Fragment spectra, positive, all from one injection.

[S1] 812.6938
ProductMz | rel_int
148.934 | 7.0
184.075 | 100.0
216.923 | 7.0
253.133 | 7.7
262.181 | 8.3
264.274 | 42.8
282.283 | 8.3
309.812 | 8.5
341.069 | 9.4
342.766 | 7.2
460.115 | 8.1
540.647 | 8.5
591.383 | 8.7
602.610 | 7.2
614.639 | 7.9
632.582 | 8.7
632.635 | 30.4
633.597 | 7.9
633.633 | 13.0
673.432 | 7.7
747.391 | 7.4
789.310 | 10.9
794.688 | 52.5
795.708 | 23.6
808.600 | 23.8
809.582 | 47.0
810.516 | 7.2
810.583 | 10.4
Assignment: Neutral losses: H2O to 794.688, C6H12O6 to 632.635. Observed at 6.5 min.

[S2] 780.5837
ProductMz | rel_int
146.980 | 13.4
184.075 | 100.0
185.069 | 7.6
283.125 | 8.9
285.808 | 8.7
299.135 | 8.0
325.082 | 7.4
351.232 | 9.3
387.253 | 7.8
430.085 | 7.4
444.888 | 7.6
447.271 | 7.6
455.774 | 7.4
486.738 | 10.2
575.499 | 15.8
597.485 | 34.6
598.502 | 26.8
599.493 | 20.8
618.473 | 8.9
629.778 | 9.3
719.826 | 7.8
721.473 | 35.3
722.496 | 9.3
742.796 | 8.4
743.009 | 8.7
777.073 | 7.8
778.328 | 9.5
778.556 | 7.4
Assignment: Ion formula probably C45H83NO7P+. Observed at 6.9 min.

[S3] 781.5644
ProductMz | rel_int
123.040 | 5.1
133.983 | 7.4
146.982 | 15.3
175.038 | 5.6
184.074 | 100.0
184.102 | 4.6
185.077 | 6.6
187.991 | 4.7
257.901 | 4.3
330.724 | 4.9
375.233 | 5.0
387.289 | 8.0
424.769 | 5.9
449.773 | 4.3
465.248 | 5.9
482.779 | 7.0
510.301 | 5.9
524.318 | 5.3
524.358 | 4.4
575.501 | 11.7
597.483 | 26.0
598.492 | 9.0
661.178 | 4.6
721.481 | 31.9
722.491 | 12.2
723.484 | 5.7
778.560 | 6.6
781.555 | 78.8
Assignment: Tentatively the lipid PC 36:5 (C44H78NO8P, [M+H]+). What was isolated is the M+1 isotope of that ion. Estimated probability 0.56. Observed at 6.7 min.

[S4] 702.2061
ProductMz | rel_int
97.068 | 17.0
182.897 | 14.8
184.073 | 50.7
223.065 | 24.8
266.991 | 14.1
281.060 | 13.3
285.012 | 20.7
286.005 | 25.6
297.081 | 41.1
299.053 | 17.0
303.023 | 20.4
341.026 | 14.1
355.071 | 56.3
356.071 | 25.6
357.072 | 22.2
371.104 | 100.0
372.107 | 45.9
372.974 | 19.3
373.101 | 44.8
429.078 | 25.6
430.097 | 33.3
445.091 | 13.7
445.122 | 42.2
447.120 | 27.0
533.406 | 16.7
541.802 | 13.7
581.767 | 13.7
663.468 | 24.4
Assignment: Reads as siloxane background ion. A better scan would help confirm this. Estimated probability 0.76. Observed at 6.1 min.

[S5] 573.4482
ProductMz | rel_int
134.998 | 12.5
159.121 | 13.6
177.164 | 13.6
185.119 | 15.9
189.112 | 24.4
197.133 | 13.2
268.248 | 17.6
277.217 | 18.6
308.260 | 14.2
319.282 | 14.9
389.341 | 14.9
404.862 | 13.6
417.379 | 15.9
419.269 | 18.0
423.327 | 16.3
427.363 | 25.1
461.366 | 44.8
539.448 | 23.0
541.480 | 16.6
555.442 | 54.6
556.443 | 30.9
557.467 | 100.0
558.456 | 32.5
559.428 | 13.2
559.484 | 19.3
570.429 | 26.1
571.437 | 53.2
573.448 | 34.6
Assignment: Ion formula probably C36H61O5+. A better scan would help confirm this. Observed at 5.6 min.

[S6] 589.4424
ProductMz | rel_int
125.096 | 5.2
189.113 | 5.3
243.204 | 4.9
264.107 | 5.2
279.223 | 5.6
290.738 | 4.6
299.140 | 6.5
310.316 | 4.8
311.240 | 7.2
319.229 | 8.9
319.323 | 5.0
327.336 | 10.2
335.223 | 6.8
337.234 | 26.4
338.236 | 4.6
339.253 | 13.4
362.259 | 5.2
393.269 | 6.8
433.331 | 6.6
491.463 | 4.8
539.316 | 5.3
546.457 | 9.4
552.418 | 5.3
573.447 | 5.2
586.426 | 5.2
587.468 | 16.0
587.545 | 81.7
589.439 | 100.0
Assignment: Ion formula probably C34H62NaO6+. Another ion of the same compound would help confirm this. Observed at 6.0 min.

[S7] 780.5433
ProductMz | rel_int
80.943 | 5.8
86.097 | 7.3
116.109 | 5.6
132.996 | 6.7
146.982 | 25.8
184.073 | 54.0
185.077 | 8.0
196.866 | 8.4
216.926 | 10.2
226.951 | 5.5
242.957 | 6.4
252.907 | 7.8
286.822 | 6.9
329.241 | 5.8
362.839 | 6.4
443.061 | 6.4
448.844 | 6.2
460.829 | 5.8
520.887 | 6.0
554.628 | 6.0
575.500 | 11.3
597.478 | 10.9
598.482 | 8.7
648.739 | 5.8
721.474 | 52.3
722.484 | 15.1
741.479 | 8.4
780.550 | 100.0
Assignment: Neutral losses: C3H9N to 721.474. By mass alone: 116.109 C6H14NO+, 86.097 C5H12N+. Observed at 7.1 min.

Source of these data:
Sample origin: Homo sapiens
Mass spectrometer: maXis
Preparation in this study: Blood plasma untargeted LC-MS/MS on a maXis qTOF, positive mode.
Study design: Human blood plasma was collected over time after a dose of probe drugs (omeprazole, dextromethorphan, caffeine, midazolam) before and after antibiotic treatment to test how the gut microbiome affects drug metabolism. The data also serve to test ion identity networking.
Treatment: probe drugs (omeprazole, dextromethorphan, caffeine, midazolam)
Clinical group: before antibiotics
Material: blood plasma
Time: 480 min after dosing
Method: LC-MS/MS positive mode maXis
Title: INN - Drug Metabolism Blood
